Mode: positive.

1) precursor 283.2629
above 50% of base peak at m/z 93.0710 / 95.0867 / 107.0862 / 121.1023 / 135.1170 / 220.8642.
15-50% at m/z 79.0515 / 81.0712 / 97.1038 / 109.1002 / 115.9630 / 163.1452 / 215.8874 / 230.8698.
The ion is C18H35O2+. This scan alone may not settle the call. Retention time: 514 s.

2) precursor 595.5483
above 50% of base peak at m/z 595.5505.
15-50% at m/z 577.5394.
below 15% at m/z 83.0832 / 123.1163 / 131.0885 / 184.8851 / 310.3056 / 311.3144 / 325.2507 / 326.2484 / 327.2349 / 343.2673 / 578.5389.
Precursor loses H2O to 577.5394. Small ions: 123.1163 C9H15+. Retention time: 513 s.

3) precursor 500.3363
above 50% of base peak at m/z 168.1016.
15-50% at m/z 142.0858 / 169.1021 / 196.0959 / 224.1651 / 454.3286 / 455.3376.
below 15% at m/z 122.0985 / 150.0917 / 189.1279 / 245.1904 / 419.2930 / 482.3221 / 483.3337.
Ion C30H46NO5+, likely [M+H]+ of C30H45NO5; structure open. Estimated probability 0.86. Retention time: 377 s.
Peaks:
  142.0858 = C7H12NO2+
  150.0917 = C9H12NO+
  168.1016 = C9H14NO2+
  189.1279 = C13H17O+
  196.0959 = C10H14NO3+
  224.1651 = C13H22NO2+
  245.1904 = C17H25O+
  419.2930 = C29H39O2+ (CH7NO3 lost)
  454.3286 = C29H44NO3+ (CH2O2 lost)
  482.3221 = C30H44NO4+ (H2O lost)

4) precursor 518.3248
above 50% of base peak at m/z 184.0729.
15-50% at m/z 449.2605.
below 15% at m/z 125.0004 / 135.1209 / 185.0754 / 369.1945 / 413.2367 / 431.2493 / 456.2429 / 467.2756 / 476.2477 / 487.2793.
A weak lead: LPC 18:3, C26H48NO7P, [M+H]+. This scan alone may not settle the call. Estimated probability 0.55. Retention time: 359 s.
Peaks:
  125.0004 = C2H6O4P+
  184.0729 = C5H15NO4P+
  487.2793 = C25H44O7P+ (CH5N lost)

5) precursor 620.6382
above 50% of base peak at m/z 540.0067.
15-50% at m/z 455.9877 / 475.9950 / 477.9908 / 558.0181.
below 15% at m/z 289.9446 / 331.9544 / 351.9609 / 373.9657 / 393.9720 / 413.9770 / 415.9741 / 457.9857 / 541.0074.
Likely inorganic or metal-containing ion. Estimated probability 0.80. Retention time: 583 s.

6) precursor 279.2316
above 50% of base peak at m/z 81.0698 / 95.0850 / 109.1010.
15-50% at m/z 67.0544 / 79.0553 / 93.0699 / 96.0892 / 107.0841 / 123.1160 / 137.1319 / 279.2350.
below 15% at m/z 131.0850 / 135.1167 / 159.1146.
Likely the lipid FA 18:3 (C18H30O2, [M+H]+). Estimated probability 0.81. Retention time: 463 s.
Peaks:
  67.0544 = C5H7+
  79.0553 = C6H7+
  81.0698 = C6H9+
  93.0699 = C7H9+
  95.0850 = C7H11+
  107.0841 = C8H11+
  109.1010 = C8H13+
  123.1160 = C9H15+
  131.0850 = C10H11+
  135.1167 = C10H15+
  137.1319 = C10H17+

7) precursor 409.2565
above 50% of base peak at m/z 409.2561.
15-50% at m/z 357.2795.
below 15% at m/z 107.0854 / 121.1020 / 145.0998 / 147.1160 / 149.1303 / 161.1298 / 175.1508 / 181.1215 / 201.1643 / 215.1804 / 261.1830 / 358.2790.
Small ions: 121.1020 C9H13+, 107.0854 C8H11+. Retention time: 338 s.

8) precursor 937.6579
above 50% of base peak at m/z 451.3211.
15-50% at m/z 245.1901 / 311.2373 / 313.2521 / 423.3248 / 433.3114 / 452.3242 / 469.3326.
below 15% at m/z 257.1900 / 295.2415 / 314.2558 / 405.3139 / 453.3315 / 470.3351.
Ion formula probably C60H89O8+. Estimated probability 0.69. Retention time: 467 s.
Peaks:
  245.1901 = C17H25O+
  257.1900 = C18H25O+
  295.2415 = C22H31+
  311.2373 = C22H31O+
  313.2521 = C22H33O+
  405.3139 = C29H41O+
  423.3248 = C29H43O2+
  451.3211 = C30H43O3+
  453.3315 = C30H45O3+
  469.3326 = C30H45O4+

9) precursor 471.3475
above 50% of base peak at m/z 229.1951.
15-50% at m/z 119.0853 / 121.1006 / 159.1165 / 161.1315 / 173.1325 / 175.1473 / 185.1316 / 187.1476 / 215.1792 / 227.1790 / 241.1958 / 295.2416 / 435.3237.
Ion C30H47O4+, likely [M+H]+ of C30H46O4; structure open. Estimated probability 0.76. Retention time: 474 s.
Peaks:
  119.0853 = C9H11+
  121.1006 = C9H13+
  159.1165 = C12H15+
  161.1315 = C12H17+
  173.1325 = C13H17+
  175.1473 = C13H19+
  185.1316 = C14H17+
  187.1476 = C14H19+
  215.1792 = C16H23+
  227.1790 = C17H23+
  229.1951 = C17H25+
  241.1958 = C18H25+
  295.2416 = C22H31+
  435.3237 = C30H43O2+ (2 H2O lost)

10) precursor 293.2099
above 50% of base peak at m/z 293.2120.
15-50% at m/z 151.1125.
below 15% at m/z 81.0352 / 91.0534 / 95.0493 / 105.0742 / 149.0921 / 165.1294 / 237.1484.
The ion is C18H29O3+. This scan alone may not settle the call. Estimated probability 0.97. Retention time: 379 s.
Peaks:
  91.0534 = C7H7+
  95.0493 = C6H7O+
  151.1125 = C10H15O+
  237.1484 = C14H21O3+ (C4H8 lost)
  293.2120 = C18H29O3+ (precursor)
Structure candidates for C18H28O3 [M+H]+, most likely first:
  FA 18:4+1O, CCC=CCC1C(=O)C=CC1CCCCCCCC(=O)O, p=0.06
  12,13(S)-EOTrE, CCC=CCC1OC1=CC=CCCCCCCCC(=O)O, p=0.04
  other, p=0.90

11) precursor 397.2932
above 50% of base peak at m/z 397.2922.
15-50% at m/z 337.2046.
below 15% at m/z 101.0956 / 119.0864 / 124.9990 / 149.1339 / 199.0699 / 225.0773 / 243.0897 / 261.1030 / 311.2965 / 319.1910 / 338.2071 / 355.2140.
Small ions: 119.0864 C9H11+. Retention time: 411 s.

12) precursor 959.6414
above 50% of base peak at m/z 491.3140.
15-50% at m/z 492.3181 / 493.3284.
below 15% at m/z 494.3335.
Ion formula probably C60H88NaO8+. Estimated probability 0.81. Retention time: 468 s.

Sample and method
Source: Acinonyx jubatus
Mass spectrometer: maXis
Health: healthy
Material: feces
Project: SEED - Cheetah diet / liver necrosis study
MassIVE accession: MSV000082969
